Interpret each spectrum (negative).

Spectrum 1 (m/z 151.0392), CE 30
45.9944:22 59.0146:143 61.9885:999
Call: Best ion formula, uncertain: C8H7O3-. Much of the strong signal is not assigned to this ion. RT = 659 s

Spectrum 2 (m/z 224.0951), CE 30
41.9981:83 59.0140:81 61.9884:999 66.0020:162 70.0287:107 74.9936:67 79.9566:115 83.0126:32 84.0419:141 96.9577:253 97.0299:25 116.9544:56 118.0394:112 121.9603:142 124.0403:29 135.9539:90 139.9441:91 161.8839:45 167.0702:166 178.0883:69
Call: Fragments with one fitting formula: 59.0140 C2H3O2-. The spectrum may be mixed. RT = 688 s

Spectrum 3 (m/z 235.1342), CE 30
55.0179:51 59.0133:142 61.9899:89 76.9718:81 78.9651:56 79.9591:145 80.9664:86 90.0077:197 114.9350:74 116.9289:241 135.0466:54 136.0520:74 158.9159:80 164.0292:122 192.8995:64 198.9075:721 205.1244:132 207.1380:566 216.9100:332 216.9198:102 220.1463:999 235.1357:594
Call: Mass differences fit CO to 207.1380. Fragments with one fitting formula: 59.0133 C2H3O2-, 55.0179 C3H3O-. The spectrum may be mixed. RT = 652 s

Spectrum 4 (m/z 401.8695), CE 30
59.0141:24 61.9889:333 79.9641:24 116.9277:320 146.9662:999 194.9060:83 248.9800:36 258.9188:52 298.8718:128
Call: Reads as inorganic or metal-containing ion. RT = 655 s

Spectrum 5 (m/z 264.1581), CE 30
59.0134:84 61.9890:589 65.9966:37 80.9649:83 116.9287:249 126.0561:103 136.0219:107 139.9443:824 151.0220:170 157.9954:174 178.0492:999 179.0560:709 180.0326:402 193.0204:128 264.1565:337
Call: Best ion formula, uncertain: C15H22NO3-. A better scan would help confirm this. Much of the strong signal is not assigned to this ion. The spectrum may be mixed. RT = 656 s

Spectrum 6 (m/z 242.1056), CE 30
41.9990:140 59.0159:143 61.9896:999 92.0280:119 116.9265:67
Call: Ranked ion formulas (unconfirmed): C11H16NO5- 0.27. RT = 657 s

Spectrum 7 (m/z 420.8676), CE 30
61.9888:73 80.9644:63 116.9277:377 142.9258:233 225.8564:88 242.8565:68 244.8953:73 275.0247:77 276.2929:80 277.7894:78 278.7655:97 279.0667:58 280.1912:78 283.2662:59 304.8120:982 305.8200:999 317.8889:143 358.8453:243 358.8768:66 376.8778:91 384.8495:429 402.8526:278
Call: Reads as inorganic or metal-containing ion. A better scan would help confirm this. The spectrum may be mixed. RT = 689 s

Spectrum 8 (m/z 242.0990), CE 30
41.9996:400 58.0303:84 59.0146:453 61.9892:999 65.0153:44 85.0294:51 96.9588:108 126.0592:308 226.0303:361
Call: Fragments with one fitting formula: 85.0294 C4H5O2-, 59.0146 C2H3O2-, 58.0303 C2H4NO-. The spectrum may be mixed. RT = 682 s

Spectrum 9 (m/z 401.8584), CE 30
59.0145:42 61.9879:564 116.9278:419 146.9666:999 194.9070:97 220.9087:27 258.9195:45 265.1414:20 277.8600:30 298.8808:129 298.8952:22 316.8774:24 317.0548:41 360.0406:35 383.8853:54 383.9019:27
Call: Reads as inorganic or metal-containing ion. The spectrum may be mixed. RT = 653 s

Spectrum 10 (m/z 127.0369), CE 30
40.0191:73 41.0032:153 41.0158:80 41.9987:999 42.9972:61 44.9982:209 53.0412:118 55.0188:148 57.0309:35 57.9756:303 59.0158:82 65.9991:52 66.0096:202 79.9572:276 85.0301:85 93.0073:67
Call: Fragments with one fitting formula: 55.0188 C3H3O-. The spectrum may be mixed. RT = 713 s

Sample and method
Acquired on: ABI Sciex 6600 TripleTOF
Method: HILIC, negative mode
Run type: pooled QC
Sample: chromatography: HILIC; ACQUITY UPLC BEH Amide (100 x 2.1mm,1.7um); material: Holobiont; sample source: holobiont
Title: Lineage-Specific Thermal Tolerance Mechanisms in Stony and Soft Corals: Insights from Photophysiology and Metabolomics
